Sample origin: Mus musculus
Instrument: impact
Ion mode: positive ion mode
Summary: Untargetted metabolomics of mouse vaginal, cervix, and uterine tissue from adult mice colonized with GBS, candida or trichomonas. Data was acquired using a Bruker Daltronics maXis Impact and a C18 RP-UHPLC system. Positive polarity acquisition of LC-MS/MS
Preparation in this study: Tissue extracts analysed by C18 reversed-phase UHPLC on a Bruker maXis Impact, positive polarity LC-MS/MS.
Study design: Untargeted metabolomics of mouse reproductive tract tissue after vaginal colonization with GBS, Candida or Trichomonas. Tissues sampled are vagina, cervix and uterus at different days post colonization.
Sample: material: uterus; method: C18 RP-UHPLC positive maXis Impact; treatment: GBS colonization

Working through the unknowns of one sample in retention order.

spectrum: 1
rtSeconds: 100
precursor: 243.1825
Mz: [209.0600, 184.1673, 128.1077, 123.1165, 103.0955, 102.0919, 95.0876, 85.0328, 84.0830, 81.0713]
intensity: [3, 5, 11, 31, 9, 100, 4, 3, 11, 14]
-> Small ions: 128.1077 C7H14NO+, 123.1165 C9H15+, 102.0919 C5H12NO+. Tentative formulas, best first: C11H23N4O2+ (score 0.08, explains 58%).

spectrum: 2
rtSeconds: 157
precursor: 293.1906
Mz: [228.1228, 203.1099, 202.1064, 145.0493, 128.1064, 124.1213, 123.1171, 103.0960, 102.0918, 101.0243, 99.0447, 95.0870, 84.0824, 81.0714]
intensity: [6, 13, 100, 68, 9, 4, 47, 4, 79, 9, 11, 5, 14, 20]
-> Small ions: 123.1171 C9H15+, 102.0918 C5H12NO+.

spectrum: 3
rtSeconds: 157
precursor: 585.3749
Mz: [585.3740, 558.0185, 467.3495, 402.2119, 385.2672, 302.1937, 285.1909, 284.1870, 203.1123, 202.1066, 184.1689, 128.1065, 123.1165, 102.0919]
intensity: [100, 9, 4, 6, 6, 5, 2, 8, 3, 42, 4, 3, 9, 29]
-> Main product ions: 284.1870 C15H26NO4+, 202.1066 C9H16NO4+, 123.1165 C9H15+, 102.0919 C5H12NO+. Ion C30H53N2O9+, likely [M+H]+ of C30H52N2O9; structure open. Confidence 0.72.

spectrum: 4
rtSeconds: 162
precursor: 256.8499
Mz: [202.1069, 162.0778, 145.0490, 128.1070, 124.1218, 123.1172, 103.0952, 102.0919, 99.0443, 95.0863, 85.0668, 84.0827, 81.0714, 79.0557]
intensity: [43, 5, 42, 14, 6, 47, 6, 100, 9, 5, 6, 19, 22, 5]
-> No confident match or formula.

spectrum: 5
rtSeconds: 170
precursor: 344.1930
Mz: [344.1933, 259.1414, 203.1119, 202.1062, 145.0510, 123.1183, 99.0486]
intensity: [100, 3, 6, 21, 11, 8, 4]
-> Ion formula probably C17H27N3NaO3+. This ion alone may not settle the call.

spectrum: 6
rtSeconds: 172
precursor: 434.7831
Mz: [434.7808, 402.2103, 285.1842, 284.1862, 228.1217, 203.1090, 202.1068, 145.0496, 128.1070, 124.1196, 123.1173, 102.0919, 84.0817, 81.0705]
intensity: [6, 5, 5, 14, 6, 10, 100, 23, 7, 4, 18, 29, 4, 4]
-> Small ions: 123.1173 C9H15+, 102.0919 C5H12NO+.

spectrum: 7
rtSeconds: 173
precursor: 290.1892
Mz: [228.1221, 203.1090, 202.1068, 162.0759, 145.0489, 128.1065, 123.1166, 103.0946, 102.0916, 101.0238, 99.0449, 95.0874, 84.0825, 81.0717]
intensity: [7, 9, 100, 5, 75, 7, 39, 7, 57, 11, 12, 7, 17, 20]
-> Small ions: 123.1166 C9H15+, 102.0916 C5H12NO+, 99.0449 C5H7O2+.

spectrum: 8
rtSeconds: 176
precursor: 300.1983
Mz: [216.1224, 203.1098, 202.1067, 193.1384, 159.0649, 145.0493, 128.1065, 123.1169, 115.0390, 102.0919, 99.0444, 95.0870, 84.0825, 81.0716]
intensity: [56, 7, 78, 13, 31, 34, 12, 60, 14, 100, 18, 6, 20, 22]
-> Likely magnesium adduct ion: MgC12H31NO4Na+. Confidence 0.56.

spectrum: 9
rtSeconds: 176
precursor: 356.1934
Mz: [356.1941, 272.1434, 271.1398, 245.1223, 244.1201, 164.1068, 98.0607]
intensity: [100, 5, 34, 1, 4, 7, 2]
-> Composition C18H27N3NaO3+; not identified further. This ion alone may not settle the call.

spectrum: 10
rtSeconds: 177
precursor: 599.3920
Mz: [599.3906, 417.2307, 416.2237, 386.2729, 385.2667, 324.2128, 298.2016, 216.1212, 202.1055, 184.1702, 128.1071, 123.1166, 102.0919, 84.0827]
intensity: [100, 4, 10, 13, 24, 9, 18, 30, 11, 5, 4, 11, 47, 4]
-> Small ions: 128.1071 C7H14NO+, 123.1166 C9H15+, 102.0919 C5H12NO+.

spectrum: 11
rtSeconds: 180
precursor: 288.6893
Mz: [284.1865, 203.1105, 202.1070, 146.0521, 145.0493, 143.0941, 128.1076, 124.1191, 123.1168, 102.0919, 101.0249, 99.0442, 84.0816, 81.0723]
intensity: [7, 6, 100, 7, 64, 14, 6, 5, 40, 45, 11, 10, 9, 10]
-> Small ions: 84.0816 C5H10N+.

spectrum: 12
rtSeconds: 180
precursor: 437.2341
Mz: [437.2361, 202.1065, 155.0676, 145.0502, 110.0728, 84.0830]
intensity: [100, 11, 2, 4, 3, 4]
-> Ion formula probably C18H38NaO10+. This ion alone may not settle the call.

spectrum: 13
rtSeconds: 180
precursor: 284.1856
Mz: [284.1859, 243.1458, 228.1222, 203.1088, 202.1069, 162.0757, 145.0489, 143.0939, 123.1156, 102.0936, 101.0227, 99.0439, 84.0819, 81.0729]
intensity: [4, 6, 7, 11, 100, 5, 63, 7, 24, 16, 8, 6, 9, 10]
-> Ion formula probably C15H26NO4+. This scan alone may not settle the call. Confidence 0.74.

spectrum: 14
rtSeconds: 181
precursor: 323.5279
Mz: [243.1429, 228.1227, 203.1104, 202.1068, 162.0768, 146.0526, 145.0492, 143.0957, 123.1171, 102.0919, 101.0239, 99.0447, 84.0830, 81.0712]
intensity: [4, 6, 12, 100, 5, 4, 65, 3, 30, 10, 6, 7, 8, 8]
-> Small ions: 123.1171 C9H15+, 102.0919 C5H12NO+, 101.0239 C4H5O3+, 99.0447 C5H7O2+.

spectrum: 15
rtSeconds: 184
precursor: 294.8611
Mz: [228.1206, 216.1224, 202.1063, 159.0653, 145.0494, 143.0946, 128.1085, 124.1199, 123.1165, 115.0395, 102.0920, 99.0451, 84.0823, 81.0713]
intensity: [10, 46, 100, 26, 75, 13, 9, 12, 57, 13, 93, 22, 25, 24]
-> No annotation.
